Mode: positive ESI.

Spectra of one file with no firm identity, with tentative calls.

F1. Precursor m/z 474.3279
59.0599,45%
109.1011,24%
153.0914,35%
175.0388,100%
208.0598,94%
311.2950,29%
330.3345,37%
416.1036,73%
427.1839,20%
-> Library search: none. Formula: undetermined. Fragments with one fitting formula: 153.0914 C9H13O2+, 109.1011 C8H13+, 59.0599 C2H7N2+.

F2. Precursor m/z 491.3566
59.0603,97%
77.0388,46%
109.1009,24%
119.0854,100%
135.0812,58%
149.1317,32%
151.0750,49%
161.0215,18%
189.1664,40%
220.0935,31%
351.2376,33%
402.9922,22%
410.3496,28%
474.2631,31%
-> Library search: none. Formula: undetermined. Fragments with one fitting formula: 149.1317 C11H17+, 119.0854 C9H11+, 109.1009 C8H13+, 77.0388 C6H5+, 59.0603 C2H7N2+.

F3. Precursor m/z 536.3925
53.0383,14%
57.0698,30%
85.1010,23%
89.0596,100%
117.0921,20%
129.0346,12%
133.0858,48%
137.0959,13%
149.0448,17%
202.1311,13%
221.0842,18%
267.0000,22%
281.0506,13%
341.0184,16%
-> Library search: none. Formula: undetermined. Fragments with one fitting formula: 133.0858 C6H13O3+, 89.0596 C4H9O2+, 85.1010 C6H13+, 57.0698 C4H9+, 53.0383 C4H5+. Possible markers: 133.0858 (polyethylene glycol unit), 89.0596 (polyethylene glycol unit).
